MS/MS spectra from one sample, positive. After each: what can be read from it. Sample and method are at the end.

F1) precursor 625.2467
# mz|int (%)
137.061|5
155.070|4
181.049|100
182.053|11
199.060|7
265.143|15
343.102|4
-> Tentatively COc1cc(C(=O)OCC2OC(OC3CC4(C)COC(C)(C3)C4(O)C=CC(C)=CC(=O)O)C(O)C(O)C2O)cc(OC)c1O or a related isomer (C30H40O14, [M+H]+). Likely class: Tannins. Confidence 0.63. RT = 3.0 min.
Assigned peaks: 155.070: C8H11O3+; 181.049: C9H9O4+; 199.060: C9H11O5+; 265.143: C15H21O4+; 343.102: C15H19O9+
Candidates for C30H40O14 [M+H]+, with the chance of each: 0.63 COc1cc(C(=O)OCC2OC(OC3CC4(C)COC(C)(C3)C4(O)C=CC(C)=CC(=O)O)C(O)C(O)C2O)cc(OC)c1O; 0.37 other

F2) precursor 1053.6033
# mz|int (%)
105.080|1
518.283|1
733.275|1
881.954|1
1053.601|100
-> Best ion formula, uncertain: C46H94NaO24+. Another ion of the same compound would help confirm this. RT = 3.0 min

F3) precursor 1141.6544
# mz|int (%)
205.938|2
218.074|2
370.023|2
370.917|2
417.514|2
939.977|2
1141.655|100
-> Best ion formula, uncertain: C50H102NaO26+. Another ion of the same compound would help confirm this. RT = 3.1 min

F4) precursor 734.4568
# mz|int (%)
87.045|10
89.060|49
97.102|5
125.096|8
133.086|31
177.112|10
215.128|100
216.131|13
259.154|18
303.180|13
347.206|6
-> Likely formula C33H64O16 ([M+NH4]+, ion C33H68NO16+). Confidence 0.84. RT = 3.6 min.
Assigned peaks: 87.045: C4H7O2+; 89.060: C4H9O2+; 97.102: C7H13+; 125.096: C8H13O+; 177.112: C8H17O4+; 215.128: C11H19O4+; 259.154: C13H23O5+; 303.180: C15H27O6+; 347.206: C17H31O7+

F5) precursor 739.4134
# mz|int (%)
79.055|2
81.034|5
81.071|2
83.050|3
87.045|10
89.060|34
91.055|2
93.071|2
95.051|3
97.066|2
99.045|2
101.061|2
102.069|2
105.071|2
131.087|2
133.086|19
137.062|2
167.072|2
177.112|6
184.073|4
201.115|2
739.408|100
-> Low-mass fragments fit 89.060 C4H9O2+, 87.045 C4H7O2+, 83.050 C5H7O+, 81.034 C5H5O+. Often a marker: 89.060 (polyethylene glycol unit); isomers are possible. RT = 3.6 min

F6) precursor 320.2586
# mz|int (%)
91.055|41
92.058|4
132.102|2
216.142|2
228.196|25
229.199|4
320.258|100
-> Likely formula C20H34NO2 ([M]+, ion C20H34NO2+). Likely class: Benzene and substituted derivatives. Confidence 0.84. RT = 3.6 min.
Assigned peaks: 91.055: C7H7+; 132.102: C6H14NO2+; 228.196: C13H26NO2+ loss of C7H8; 320.258: C20H34NO2+ precursor
Candidates for C20H34NO2 [M]+, with the chance of each: 0.16 C[N+](C)(CCCCCCCCCCC(=O)O)Cc1ccccc1 (in silico); 0.84 other

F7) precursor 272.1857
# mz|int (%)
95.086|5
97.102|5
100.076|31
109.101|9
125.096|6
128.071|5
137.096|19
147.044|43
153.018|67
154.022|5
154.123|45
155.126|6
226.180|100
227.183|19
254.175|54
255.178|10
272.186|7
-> Likely formula C14H25NO4 ([M+H]+, ion C14H26NO4+). Confidence 0.81. RT = 3.6 min.
Assigned peaks: 95.086: C7H11+; 97.102: C7H13+; 100.076: C5H10NO+; 109.101: C8H13+; 125.096: C8H13O+; 128.071: C6H10NO2+; 137.096: C9H13O+; 147.044: C9H7O2+; 154.123: C9H16NO+; 226.180: C13H24NO2+ loss of CH2O2; 254.175: C14H24NO3+ loss of H2O; 272.186: C14H26NO4+ precursor

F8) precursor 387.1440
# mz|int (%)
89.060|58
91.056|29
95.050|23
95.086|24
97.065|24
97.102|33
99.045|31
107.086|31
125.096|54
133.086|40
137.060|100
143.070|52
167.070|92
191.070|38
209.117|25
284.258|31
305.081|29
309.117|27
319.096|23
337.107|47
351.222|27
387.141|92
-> Tentative formulas, best first: C21H23O7+, score 0.75. Top candidate: [M+H]+ of C21H22O7. If C21H23O7+: main product ions: 337.107 C20H17O5+, 319.096 C20H15O4+, 305.081 C19H13O4+, 209.117 C12H17O3+, 191.070 C11H11O3+, 167.070 C9H11O3+, 143.070 C7H11O3+, 137.060 C8H9O2+, 125.096 C8H13O+, 107.086 C8H11+, 97.102 C7H13+, 97.065 C6H9O+, 95.086 C7H11+, 95.050 C6H7O+, 89.060 C4H9O2+. RT = 3.6 min

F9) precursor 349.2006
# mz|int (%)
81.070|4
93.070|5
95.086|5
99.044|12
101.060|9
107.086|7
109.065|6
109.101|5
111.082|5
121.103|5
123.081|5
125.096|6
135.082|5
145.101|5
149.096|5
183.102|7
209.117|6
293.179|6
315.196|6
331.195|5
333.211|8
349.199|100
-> Low-mass fragments fit 149.096 C10H13O+, 145.101 C11H13+, 125.096 C8H13O+, 123.081 C8H11O+, 109.101 C8H13+, 109.065 C7H9O+, 107.086 C8H11+, 101.060 C5H9O2+, 99.044 C5H7O2+, 95.086 C7H11+, 93.070 C7H9+, 81.070 C6H9+. RT = 3.7 min

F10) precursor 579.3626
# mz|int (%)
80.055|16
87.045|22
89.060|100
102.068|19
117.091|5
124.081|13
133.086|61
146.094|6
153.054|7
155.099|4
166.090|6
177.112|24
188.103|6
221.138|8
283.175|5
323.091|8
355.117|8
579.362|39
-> Low-mass fragments fit 117.091 C6H13O2+, 89.060 C4H9O2+, 87.045 C4H7O2+. Often a marker: 89.060 (polyethylene glycol unit); isomers are possible. RT = 3.7 min

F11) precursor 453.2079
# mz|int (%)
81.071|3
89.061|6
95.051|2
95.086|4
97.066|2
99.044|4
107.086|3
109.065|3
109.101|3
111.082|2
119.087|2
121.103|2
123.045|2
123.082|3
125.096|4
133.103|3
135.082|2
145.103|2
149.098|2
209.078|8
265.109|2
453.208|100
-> Best ion formula, uncertain: C21H34NaO9+. Another ion of the same compound would help confirm this. RT = 3.8 min

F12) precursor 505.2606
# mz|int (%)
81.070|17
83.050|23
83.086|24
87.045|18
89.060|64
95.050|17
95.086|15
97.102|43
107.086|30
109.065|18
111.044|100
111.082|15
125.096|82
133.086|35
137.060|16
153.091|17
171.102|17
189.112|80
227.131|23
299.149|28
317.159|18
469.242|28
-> Best ion formula, uncertain: C22H42NaO11+. Another ion of the same compound would help confirm this. Confidence 0.60. RT = 3.8 min.
Assigned peaks: 81.070: C6H9+; 83.050: C5H7O+; 83.086: C6H11+; 87.045: C4H7O2+; 89.060: C4H9O2+; 95.050: C6H7O+; 95.086: C7H11+; 97.102: C7H13+; 107.086: C8H11+; 109.065: C7H9O+; 111.044: C6H7O2+; 125.096: C8H13O+; 137.060: C8H9O2+; 153.091: C9H13O2+; 171.102: C9H15O3+; 189.112: C9H17O4+; 317.159: C15H25O7+

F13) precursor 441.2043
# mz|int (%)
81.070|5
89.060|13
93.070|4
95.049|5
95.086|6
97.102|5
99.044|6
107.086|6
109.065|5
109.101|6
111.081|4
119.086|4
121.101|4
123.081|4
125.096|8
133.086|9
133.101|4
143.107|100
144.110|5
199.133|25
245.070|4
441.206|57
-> Tentative formulas, best first: C29H29O4+, score 0.27. Low-mass fragments fit 143.107 C8H15O2+, 125.096 C8H13O+, 109.101 C8H13+, 107.086 C8H11+, 99.044 C5H7O2+, 95.086 C7H11+, 89.060 C4H9O2+, 81.070 C6H9+. RT = 3.9 min

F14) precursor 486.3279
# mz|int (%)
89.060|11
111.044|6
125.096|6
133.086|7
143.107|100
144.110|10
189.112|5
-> Tentatively CCCCCC(=O)OCCOCCOCCOCCOCCOCCOCCOCCO (C22H44O10, [M+NH4]+). Confidence 0.51. RT = 3.9 min.
Assigned peaks: 89.060: C4H9O2+; 111.044: C6H7O2+; 125.096: C8H13O+; 143.107: C8H15O2+; 189.112: C9H17O4+
Candidates for C22H44O10 [M+NH4]+, with the chance of each: 0.51 CCCCCC(=O)OCCOCCOCCOCCOCCOCCOCCOCCO; 0.49 other

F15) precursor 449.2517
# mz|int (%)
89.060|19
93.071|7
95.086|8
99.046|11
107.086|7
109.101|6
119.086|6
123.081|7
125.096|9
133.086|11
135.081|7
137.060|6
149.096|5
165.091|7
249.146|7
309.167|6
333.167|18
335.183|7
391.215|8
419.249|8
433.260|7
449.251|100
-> Low-mass fragments fit 149.096 C10H13O+, 135.081 C9H11O+, 125.096 C8H13O+, 123.081 C8H11O+, 119.086 C9H11+, 109.101 C8H13+, 107.086 C8H11+, 95.086 C7H11+, 89.060 C4H9O2+. Often a marker: 89.060 (polyethylene glycol unit); isomers are possible. RT = 3.9 min

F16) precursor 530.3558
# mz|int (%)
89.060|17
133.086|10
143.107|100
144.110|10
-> Tentatively CCCCCC(=O)OCCOCCOCCOCCOCCOCCOCCOCCOCCO (C24H48O11, [M+NH4]+). Confidence 0.65. RT = 3.9 min.
Assigned peaks: 89.060: C4H9O2+; 143.107: C8H15O2+
Candidates for C24H48O11 [M+NH4]+, with the chance of each: 0.65 CCCCCC(=O)OCCOCCOCCOCCOCCOCCOCCOCCOCCO; 0.35 other

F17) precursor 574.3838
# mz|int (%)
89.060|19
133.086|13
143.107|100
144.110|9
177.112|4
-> Tentative formulas, best first: C28H58NNaO7P+, score 0.31; C30H57NO7P+, score 0.10. Low-mass fragments fit 143.107 C8H15O2+, 89.060 C4H9O2+. Often a marker: 89.060 (polyethylene glycol unit); isomers are possible. RT = 3.9 min

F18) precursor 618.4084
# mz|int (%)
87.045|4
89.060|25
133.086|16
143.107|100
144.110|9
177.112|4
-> Likely CCCCCC(=O)OCCOCCOCCOCCOCCOCCOCCOCCOCCOCCOCCO (C28H56O13, [M+NH4]+). Confidence 0.72. RT = 4.0 min.
Assigned peaks: 87.045: C4H7O2+; 89.060: C4H9O2+ (piece *CCOCCO); 143.107: C8H15O2+ (piece *CCOC(=O)CCCCC); 177.112: C8H17O4+ (piece *CCOCCOCCOCCO)
Candidates for C28H56O13 [M+NH4]+, with the chance of each: 0.72 CCCCCC(=O)OCCOCCOCCOCCOCCOCCOCCOCCOCCOCCOCCO; 0.03 CCC(C)(C)C(=O)OCCOCCOCCOCCOCCOCCOCCOCCOCCOCCOCCO; 0.25 other

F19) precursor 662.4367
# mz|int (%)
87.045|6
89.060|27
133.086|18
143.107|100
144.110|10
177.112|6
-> Low-mass fragments fit 143.107 C8H15O2+, 89.060 C4H9O2+, 87.045 C4H7O2+. Often a marker: 89.060 (polyethylene glycol unit); isomers are possible. RT = 4.0 min

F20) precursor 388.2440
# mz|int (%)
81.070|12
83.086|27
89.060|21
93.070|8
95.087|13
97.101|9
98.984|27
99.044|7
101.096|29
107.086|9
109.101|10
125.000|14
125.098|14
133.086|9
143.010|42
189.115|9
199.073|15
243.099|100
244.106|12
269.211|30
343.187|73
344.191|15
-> Likely formula C16H35O7P ([M+NH4]+, ion C16H39NO7P+). Confidence 0.74. RT = 4.1 min.
Assigned peaks: 81.070: C6H9+; 83.086: C6H11+; 89.060: C4H9O2+; 93.070: C7H9+; 97.101: C7H13+; 98.984: H4O4P+; 99.044: C5H7O2+; 101.096: C6H13O+; 107.086: C8H11+; 109.101: C8H13+; 125.000: C2H6O4P+; 143.010: C2H8O5P+; 199.073: C6H16O5P+; 243.099: C8H20O6P+; 343.187: C14H32O7P+ loss of C2H7N

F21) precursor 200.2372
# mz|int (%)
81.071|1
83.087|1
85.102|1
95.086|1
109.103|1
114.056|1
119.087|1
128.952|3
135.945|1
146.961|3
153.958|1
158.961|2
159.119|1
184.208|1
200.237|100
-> Best ion formula, uncertain: C13H30N+. May be an in-source fragment. RT = 4.2 min

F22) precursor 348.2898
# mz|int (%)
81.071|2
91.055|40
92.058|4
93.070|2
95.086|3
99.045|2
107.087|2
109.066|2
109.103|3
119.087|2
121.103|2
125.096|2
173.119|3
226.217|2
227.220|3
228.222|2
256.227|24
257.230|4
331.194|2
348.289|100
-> Likely formula C22H38NO2 ([M]+, ion C22H38NO2+). This scan alone may not settle the call. Confidence 0.84. RT = 4.2 min.
Assigned peaks: 81.071: C6H9+; 91.055: C7H7+; 93.070: C7H9+; 95.086: C7H11+; 125.096: C8H13O+; 226.217: C14H28NO+; 256.227: C15H30NO2+ loss of C7H8; 348.289: C22H38NO2+ precursor
Candidates for C22H38NO2 [M]+, with the chance of each: 0.13 C[N+](C)(CCCCCCCCCCCCC(=O)O)Cc1ccccc1 (in silico); 0.06 Benzyl-(1-methoxycarbonyl-undecyl)-dimethyl-ammonium, CCCCCCCCCCC(C(=O)OC)[N+](C)(C)Cc1ccccc1; 0.81 other

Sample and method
Source given for the study: environmental samples
Acquired on: Q Exactive
Preparation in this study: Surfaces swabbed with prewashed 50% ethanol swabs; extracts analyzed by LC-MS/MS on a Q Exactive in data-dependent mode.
Extract: 50% ethanol swab
Setting: roommates apartment
Material: surface swab
Study: MS Human Habitat Group 4
Keywords: Room, floor, furniture, environment
